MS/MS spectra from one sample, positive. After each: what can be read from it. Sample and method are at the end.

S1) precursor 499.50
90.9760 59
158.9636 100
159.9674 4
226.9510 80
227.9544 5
Reads as inorganic or metal-containing ion. Retention time: 80 s.

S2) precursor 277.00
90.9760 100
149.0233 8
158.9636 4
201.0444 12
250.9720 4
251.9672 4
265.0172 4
Reads as inorganic or metal-containing ion. This scan alone may not settle the call. Retention time: 80 s.

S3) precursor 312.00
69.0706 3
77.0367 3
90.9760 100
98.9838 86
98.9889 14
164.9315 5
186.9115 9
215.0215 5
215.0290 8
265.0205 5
Reads as inorganic or metal-containing ion. This scan alone may not settle the call. Retention time: 80 s.

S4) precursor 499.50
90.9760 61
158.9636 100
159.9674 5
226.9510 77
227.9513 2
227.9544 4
Reads as inorganic or metal-containing ion. Retention time: 80 s.

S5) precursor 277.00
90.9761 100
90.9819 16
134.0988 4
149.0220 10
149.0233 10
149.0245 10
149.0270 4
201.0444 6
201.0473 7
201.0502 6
Reads as inorganic or metal-containing ion. This scan alone may not settle the call. Retention time: 81 s.

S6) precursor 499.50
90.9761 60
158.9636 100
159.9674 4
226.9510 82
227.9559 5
Reads as inorganic or metal-containing ion. Retention time: 81 s.

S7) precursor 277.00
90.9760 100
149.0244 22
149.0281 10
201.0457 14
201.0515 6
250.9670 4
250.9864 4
Reads as inorganic or metal-containing ion. This scan alone may not settle the call. Retention time: 81 s.

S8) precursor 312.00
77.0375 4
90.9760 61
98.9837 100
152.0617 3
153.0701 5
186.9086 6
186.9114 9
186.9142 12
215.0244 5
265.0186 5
Reads as inorganic or metal-containing ion. This scan alone may not settle the call. Retention time: 81 s.

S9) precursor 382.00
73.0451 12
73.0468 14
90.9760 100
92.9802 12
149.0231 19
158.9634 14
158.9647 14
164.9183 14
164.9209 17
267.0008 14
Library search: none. Formula: undetermined. Fragments with one fitting formula: 149.0231 C8H5O3+. Retention time: 81 s.

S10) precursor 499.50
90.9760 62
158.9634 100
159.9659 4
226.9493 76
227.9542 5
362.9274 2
Reads as inorganic or metal-containing ion. Retention time: 81 s.

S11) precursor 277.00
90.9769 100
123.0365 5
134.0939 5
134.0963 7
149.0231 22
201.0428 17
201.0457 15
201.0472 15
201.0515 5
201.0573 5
Reads as inorganic or metal-containing ion. This scan alone may not settle the call. Retention time: 81 s.

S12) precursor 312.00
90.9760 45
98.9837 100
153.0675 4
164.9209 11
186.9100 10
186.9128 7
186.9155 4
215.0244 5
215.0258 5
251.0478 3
Reads as inorganic or metal-containing ion. This scan alone may not settle the call. Retention time: 81 s.

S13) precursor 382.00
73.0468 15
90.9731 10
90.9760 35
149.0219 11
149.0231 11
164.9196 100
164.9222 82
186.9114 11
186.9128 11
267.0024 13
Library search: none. Formula: undetermined. Fragments with one fitting formula: 149.0231 C8H5O3+. Retention time: 81 s.

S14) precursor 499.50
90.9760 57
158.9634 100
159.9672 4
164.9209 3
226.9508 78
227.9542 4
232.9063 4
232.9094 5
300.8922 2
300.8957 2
Reads as inorganic or metal-containing ion. Retention time: 81 s.

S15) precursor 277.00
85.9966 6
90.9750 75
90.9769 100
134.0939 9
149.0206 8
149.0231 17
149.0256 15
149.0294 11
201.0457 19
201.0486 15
Reads as inorganic or metal-containing ion. This scan alone may not settle the call. Retention time: 82 s.

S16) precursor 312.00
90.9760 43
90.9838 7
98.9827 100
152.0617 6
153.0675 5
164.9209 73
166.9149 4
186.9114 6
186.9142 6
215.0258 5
Reads as inorganic or metal-containing ion. Retention time: 82 s.

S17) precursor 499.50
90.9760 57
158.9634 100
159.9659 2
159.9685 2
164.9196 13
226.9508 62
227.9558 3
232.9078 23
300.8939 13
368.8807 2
Reads as inorganic or metal-containing ion. Retention time: 82 s.

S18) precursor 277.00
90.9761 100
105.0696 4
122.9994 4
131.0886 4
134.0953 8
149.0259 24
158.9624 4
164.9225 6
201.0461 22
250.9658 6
Reads as inorganic or metal-containing ion. This scan alone may not settle the call. Retention time: 82 s.

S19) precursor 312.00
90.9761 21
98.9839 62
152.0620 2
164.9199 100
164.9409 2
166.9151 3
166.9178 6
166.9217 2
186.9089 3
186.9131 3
Reads as inorganic or metal-containing ion. Retention time: 82 s.

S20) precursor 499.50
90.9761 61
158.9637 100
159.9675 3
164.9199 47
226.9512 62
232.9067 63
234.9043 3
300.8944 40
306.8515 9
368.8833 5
Reads as inorganic or metal-containing ion. Retention time: 82 s.

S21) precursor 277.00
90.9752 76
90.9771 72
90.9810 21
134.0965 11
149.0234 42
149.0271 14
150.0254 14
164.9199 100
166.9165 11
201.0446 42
Reads as inorganic or metal-containing ion. This scan alone may not settle the call. Retention time: 82 s.

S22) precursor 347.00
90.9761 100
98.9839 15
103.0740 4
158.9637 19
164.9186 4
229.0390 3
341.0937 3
Reads as inorganic or metal-containing ion. This scan alone may not settle the call. Retention time: 83 s.

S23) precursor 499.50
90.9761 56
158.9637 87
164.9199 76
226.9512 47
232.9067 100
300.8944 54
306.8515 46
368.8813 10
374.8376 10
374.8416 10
Reads as inorganic or metal-containing ion. Retention time: 83 s.

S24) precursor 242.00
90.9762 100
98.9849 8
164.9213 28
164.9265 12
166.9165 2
Reads as inorganic or metal-containing ion. Retention time: 83 s.

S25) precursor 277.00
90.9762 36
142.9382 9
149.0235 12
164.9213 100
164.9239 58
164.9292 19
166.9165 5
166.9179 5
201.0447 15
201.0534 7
Reads as inorganic or metal-containing ion. Retention time: 83 s.

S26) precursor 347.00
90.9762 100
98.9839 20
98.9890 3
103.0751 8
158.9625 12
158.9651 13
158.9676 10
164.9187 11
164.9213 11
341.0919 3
Reads as inorganic or metal-containing ion. This scan alone may not settle the call. Retention time: 83 s.

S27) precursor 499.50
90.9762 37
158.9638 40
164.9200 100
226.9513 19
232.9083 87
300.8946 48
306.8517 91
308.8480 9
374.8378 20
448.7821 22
Reads as inorganic or metal-containing ion. Retention time: 83 s.

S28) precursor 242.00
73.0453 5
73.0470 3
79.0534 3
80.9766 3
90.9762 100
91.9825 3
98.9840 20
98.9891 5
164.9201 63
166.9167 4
Reads as inorganic or metal-containing ion. Retention time: 83 s.

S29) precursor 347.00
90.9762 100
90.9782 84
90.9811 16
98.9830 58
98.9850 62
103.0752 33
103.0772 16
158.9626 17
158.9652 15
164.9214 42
Reads as inorganic or metal-containing ion. This scan alone may not settle the call. Retention time: 83 s.

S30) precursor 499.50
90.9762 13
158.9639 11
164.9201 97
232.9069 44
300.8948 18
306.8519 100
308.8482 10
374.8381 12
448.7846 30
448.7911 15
Reads as inorganic or metal-containing ion. Retention time: 83 s.

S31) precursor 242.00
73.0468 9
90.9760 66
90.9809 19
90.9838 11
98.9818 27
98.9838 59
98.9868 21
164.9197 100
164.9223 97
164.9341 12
Reads as inorganic or metal-containing ion. Retention time: 84 s.

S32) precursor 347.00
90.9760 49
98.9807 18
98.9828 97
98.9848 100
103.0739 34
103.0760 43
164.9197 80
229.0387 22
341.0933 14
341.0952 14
Reads as inorganic or metal-containing ion. This scan alone may not settle the call. Retention time: 84 s.

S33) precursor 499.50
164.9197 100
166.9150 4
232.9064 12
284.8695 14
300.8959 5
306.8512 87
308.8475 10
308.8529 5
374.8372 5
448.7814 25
Reads as inorganic or metal-containing ion. Retention time: 84 s.

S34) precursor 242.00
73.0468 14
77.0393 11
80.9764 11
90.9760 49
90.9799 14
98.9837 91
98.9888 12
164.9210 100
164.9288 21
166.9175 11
Reads as inorganic or metal-containing ion. This scan alone may not settle the call. Retention time: 84 s.

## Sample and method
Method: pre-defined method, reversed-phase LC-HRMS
Run type: blank
Tags: Network
